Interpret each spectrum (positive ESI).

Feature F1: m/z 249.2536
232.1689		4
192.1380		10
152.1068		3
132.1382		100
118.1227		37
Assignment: Small ions: 132.1382 C7H18NO+, 118.1227 C6H16NO+. Retention time: 5050 s.

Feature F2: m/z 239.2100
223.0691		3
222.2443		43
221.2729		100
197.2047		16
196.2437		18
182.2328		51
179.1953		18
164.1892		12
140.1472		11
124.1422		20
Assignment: Ion formula C14H27N2O+; adduct and structure open. This scan alone may not settle the call. Much of the strong signal is not assigned to this ion. Retention time: 5084 s.

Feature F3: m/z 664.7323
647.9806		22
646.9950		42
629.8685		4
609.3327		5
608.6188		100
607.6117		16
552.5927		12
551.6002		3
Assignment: Likely inorganic or metal-containing ion. Estimated probability 0.80. Retention time: 5050 s.

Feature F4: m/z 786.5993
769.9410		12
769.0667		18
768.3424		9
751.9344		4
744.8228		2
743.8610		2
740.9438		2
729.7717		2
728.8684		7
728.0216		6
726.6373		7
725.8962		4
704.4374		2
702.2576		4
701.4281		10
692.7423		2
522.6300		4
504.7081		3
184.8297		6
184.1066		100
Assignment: Ion formula probably C44H85NO8P+. Much of the strong signal is not assigned to this ion. Retention time: 5031 s.

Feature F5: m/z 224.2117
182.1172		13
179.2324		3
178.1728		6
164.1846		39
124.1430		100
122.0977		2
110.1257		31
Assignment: Ion formula C13H26N3+; adduct and structure open. This scan alone may not settle the call. Much of the strong signal is not assigned to this ion. Retention time: 5077 s.

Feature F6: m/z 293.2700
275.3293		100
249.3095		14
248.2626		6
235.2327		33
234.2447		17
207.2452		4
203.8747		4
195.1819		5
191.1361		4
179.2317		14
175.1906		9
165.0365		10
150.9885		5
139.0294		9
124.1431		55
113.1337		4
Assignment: Ion formula C17H33N4+; adduct and structure open. This scan alone may not settle the call. Much of the strong signal is not assigned to this ion. Retention time: 5047 s.

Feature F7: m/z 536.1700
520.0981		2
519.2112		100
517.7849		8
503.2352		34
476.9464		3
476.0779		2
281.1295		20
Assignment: Likely siloxane background ion. This scan alone may not settle the call. Estimated probability 0.93. Retention time: 5019 s.

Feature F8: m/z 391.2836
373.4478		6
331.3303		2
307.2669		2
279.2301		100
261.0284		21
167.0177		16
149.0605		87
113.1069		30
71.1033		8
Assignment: Ion formula probably C24H39O4+. Estimated probability 0.71. Retention time: 5022 s.
Peak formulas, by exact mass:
- 279.2301 = C18H31O2+
- 149.0605 = C9H9O2+

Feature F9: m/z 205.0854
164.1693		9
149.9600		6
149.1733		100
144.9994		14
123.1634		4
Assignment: Ion formula probably C12H13O3+. Much of the strong signal is not assigned to this ion. Retention time: 5071 s.

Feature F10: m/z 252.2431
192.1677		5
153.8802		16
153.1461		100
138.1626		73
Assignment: Ion formula C15H30N3+; adduct and structure open. This scan alone may not settle the call. Much of the strong signal is not assigned to this ion. Retention time: 5054 s.

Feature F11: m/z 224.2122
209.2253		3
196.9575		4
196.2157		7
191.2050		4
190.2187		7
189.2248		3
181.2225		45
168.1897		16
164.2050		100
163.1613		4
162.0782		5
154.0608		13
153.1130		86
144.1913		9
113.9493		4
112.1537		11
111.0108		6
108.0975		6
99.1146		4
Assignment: Ion formula C13H26N3+; adduct and structure open. This scan alone may not settle the call. Much of the strong signal is not assigned to this ion. Retention time: 5015 s.

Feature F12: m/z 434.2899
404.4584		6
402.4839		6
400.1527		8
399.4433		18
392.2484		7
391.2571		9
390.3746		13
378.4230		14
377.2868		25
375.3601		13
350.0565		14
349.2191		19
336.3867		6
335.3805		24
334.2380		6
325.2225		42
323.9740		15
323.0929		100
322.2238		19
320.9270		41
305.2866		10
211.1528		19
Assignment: Ion formula probably C25H40NO5+. Much of the strong signal is not assigned to this ion. Retention time: 5040 s.

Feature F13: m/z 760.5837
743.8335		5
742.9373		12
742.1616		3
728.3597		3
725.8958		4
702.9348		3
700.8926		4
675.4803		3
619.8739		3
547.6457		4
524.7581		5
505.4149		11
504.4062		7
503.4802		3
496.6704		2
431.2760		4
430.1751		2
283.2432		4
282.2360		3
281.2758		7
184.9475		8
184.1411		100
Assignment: Ion formula C42H83NO8P+; adduct and structure open. Much of the strong signal is not assigned to this ion. Retention time: 5056 s.

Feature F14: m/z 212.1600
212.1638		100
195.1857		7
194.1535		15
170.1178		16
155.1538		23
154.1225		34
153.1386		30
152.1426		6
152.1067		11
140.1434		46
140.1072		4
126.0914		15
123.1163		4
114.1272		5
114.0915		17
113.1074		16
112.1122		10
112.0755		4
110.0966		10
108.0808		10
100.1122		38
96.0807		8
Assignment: Small ions: 114.1272 C7H16N+. Retention time: 5032 s.

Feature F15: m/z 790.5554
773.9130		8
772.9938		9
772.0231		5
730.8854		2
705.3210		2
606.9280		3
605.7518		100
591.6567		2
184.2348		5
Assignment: Ion formula C42H81NO10P+; adduct and structure open. This scan alone may not settle the call. Much of the strong signal is not assigned to this ion. Retention time: 5069 s.

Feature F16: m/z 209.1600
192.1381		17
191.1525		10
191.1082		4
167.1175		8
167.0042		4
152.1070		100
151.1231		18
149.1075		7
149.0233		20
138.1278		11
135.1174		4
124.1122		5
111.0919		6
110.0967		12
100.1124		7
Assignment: Unknown. Retention time: 5035 s.

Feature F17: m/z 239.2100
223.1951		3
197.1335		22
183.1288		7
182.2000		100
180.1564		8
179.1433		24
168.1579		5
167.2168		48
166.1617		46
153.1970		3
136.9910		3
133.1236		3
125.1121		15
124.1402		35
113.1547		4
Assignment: Ion formula C14H27N2O+; adduct and structure open. This scan alone may not settle the call. Much of the strong signal is not assigned to this ion. Retention time: 5022 s.

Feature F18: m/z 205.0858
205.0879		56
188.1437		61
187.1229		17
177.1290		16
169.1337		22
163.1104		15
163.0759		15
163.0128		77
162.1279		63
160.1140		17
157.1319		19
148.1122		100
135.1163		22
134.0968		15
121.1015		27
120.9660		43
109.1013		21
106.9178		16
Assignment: Mass differences fit C2H2O to 163.0759. Small ions: 121.1015 C9H13+. Retention time: 5008 s.

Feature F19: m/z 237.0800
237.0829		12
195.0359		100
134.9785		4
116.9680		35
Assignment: Likely calcium adduct ion: CaC8H21O3S+. Estimated probability 0.93. Retention time: 5048 s.

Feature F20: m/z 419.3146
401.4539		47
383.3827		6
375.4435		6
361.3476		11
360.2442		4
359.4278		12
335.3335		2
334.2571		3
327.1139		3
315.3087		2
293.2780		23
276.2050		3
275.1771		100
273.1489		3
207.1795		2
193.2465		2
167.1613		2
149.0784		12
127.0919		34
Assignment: Ion formula probably C26H43O4+. This scan alone may not settle the call. Much of the strong signal is not assigned to this ion. Retention time: 5080 s.

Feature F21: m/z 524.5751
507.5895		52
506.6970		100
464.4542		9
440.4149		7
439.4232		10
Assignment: Ion formula probably C35H74NO+. Retention time: 5074 s.

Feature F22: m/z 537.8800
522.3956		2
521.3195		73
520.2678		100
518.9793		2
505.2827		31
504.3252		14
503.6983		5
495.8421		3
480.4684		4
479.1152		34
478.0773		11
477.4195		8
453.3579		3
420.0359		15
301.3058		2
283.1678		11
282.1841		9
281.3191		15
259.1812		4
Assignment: Likely inorganic or metal-containing ion. This scan alone may not settle the call. Estimated probability 0.78. Retention time: 5059 s.

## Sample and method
Sample origin: Homo sapiens
Mass spectrometer: LTQ Orbitrap Velos
Study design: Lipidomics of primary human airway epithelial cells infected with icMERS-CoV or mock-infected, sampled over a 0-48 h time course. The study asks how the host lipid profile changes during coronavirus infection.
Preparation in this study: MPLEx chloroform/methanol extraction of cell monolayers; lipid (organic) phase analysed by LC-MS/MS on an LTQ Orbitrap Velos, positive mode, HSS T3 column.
Treatment: icMERS-CoV infection
Method: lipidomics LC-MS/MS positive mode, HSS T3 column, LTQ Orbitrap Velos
Time: 36 h
Material: primary human airway epithelial cells
Study: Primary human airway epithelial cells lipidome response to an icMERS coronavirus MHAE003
